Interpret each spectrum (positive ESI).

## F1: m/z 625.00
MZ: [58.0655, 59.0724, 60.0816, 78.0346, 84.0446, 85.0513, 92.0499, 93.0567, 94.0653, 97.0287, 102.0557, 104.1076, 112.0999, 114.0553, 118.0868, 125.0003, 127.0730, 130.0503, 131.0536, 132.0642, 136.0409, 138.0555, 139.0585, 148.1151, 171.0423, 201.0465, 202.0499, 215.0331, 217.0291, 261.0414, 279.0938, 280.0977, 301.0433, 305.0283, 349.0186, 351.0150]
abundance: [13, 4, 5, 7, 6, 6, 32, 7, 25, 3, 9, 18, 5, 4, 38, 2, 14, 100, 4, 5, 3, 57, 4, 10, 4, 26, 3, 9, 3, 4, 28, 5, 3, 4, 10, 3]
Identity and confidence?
Likely inorganic or metal-containing ion. This scan alone may not settle the call. Observed at 0.4 min.

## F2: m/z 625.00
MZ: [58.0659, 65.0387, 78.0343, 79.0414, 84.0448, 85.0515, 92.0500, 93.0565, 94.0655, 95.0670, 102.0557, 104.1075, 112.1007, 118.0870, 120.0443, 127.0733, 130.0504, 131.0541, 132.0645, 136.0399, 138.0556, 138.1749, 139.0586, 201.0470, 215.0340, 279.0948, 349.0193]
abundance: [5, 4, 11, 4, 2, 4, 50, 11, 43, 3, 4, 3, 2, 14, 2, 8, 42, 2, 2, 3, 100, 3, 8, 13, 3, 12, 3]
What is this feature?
Likely inorganic or metal-containing ion. This scan alone may not settle the call. Observed at 0.4 min.

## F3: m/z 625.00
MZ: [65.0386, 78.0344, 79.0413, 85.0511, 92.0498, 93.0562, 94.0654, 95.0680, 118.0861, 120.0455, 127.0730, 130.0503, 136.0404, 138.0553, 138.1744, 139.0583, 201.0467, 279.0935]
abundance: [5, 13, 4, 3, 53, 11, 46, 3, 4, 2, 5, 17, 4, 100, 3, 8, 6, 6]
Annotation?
Likely inorganic or metal-containing ion. This scan alone may not settle the call. Observed at 0.5 min.

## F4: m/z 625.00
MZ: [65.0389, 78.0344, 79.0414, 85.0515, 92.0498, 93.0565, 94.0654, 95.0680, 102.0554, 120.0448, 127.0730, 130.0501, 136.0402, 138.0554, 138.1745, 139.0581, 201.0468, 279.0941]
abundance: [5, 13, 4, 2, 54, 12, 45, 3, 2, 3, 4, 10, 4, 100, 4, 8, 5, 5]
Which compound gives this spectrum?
Likely inorganic or metal-containing ion. This scan alone may not settle the call. Observed at 0.5 min.

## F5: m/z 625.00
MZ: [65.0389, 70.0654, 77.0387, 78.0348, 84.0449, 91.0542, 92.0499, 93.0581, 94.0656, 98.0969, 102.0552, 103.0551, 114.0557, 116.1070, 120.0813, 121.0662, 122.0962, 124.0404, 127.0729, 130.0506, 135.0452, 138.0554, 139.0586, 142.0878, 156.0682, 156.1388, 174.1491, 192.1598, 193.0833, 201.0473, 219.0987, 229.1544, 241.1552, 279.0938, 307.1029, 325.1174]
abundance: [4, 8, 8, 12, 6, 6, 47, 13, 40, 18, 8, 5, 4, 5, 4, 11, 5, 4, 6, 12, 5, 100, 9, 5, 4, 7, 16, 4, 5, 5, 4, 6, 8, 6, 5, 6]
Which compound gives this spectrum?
Likely inorganic or metal-containing ion. This scan alone may not settle the call. Observed at 0.5 min.

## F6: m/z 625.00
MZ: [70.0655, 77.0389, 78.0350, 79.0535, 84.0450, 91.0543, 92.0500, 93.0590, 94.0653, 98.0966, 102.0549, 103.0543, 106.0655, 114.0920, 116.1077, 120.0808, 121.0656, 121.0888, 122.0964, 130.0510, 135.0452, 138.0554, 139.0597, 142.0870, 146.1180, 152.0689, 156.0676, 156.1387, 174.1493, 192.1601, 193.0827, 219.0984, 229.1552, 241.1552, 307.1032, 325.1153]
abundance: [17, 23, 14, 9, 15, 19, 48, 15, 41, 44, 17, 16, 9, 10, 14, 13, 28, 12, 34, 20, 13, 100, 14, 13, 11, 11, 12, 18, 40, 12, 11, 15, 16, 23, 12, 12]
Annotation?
Likely inorganic or metal-containing ion. This scan alone may not settle the call. Observed at 0.5 min.

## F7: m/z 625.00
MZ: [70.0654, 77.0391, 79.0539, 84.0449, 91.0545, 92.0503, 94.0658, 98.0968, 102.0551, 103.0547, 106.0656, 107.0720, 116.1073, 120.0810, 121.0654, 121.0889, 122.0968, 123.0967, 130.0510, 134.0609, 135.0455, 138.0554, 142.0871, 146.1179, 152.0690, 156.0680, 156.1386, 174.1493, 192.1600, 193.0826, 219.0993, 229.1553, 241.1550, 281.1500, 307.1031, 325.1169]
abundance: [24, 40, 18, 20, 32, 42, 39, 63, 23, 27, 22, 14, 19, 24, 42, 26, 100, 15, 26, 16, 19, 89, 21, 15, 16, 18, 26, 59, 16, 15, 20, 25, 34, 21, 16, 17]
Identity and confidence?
Likely inorganic or metal-containing ion. This scan alone may not settle the call. Observed at 0.5 min.

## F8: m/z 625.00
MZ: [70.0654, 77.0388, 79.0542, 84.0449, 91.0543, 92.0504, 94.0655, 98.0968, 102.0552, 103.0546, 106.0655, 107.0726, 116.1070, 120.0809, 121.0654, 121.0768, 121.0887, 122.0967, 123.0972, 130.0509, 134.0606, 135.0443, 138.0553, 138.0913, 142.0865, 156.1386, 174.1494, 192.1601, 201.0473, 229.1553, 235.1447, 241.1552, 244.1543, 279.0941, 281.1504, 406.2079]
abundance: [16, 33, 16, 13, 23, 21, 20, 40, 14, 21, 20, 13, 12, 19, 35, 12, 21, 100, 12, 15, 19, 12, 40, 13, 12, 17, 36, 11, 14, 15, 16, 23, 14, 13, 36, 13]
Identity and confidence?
Likely inorganic or metal-containing ion. This scan alone may not settle the call. Observed at 0.5 min.

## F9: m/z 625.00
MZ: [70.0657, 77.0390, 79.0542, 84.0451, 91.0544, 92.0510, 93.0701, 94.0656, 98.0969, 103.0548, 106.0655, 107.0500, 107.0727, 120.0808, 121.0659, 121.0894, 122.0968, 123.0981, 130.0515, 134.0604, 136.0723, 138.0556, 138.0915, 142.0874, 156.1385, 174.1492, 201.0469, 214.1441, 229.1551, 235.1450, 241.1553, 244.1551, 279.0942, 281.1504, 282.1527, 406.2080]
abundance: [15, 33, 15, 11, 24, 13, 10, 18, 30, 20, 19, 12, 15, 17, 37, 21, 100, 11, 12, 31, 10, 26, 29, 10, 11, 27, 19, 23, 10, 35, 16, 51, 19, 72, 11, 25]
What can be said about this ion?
Likely inorganic or metal-containing ion. This scan alone may not settle the call. Observed at 0.5 min.

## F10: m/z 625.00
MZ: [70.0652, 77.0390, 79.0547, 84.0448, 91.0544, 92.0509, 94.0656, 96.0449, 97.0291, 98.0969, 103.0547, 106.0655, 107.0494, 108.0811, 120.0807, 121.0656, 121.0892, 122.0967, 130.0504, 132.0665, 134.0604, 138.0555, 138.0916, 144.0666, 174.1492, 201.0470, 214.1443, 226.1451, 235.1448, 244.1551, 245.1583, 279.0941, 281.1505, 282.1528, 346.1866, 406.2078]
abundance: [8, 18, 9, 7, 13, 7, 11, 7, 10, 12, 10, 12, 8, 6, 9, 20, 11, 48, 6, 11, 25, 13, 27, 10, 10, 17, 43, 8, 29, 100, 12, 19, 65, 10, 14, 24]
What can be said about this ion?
Likely inorganic or metal-containing ion. This scan alone may not settle the call. Observed at 0.5 min.

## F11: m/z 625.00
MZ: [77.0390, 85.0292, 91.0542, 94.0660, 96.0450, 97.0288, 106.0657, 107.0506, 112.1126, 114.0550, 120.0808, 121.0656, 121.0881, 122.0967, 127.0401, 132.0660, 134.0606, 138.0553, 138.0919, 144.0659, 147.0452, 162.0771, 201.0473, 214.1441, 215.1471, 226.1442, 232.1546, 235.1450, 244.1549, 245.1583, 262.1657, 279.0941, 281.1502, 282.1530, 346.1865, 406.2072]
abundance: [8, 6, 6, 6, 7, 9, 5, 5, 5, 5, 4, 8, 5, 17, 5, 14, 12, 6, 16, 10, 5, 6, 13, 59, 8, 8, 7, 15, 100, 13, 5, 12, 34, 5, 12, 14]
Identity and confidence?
Likely inorganic or metal-containing ion. This scan alone may not settle the call. Observed at 0.5 min.

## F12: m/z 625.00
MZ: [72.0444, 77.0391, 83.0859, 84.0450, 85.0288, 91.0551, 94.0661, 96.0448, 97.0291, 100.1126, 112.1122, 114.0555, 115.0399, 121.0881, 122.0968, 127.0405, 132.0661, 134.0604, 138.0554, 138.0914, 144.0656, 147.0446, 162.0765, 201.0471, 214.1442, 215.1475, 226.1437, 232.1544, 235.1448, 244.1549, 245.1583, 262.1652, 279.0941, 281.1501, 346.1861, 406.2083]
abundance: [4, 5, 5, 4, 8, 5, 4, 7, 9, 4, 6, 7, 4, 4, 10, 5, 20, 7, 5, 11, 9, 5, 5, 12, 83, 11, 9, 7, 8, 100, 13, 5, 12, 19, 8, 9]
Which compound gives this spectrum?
Likely inorganic or metal-containing ion. This scan alone may not settle the call. Observed at 0.5 min.

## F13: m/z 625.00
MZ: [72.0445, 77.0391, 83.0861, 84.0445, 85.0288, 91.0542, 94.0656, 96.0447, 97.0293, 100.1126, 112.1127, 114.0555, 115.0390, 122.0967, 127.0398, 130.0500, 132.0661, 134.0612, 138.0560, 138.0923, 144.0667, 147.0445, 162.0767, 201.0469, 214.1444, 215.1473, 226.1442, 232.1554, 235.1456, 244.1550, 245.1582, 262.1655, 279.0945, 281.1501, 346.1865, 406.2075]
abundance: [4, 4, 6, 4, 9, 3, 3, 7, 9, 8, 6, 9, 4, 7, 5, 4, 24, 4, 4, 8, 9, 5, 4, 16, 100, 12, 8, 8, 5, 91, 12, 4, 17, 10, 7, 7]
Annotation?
Likely inorganic or metal-containing ion. This scan alone may not settle the call. Observed at 0.5 min.

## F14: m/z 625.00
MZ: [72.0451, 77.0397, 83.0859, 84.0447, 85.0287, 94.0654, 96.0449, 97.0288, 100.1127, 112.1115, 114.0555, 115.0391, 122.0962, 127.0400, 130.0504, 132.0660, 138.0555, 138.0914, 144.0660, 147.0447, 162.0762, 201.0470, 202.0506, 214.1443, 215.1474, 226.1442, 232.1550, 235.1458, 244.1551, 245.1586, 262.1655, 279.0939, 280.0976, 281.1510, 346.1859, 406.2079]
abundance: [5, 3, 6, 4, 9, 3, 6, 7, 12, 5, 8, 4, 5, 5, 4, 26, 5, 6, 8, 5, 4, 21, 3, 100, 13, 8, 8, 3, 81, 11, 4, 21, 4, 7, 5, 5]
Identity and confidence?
Likely inorganic or metal-containing ion. This scan alone may not settle the call. Observed at 0.5 min.

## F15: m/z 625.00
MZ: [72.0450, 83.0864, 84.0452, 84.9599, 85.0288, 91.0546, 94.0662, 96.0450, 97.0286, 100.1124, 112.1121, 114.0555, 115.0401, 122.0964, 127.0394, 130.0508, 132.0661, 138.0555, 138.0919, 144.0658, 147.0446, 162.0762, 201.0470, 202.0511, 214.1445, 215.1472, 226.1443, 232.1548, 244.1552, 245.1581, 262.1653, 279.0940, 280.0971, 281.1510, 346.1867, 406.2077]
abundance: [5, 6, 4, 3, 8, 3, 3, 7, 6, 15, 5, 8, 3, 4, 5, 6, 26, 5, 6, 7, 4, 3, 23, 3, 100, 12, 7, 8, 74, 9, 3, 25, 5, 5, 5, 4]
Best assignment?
Likely inorganic or metal-containing ion. This scan alone may not settle the call. Observed at 0.5 min.

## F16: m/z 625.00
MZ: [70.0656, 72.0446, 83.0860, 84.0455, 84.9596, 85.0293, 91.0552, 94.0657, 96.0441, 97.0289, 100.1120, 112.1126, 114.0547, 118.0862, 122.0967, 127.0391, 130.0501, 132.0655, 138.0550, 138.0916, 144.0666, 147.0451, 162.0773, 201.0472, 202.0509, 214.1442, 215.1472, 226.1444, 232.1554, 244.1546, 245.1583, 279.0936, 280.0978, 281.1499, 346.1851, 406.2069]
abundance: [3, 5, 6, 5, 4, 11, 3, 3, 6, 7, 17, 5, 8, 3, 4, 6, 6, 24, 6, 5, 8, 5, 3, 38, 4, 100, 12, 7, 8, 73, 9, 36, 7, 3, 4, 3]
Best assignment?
Likely inorganic or metal-containing ion. This scan alone may not settle the call. Observed at 0.5 min.

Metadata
Preparation in this study: Root exudates from hydroponic cultures; Acquity UPLC (T3 column) with Xevo G2-XS Q-TOF, positive mode, DIA acquisition.
Method: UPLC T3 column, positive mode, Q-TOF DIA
Run type: pooled QC
Project: CoverCrop RootExudates LCMS/MS DIA
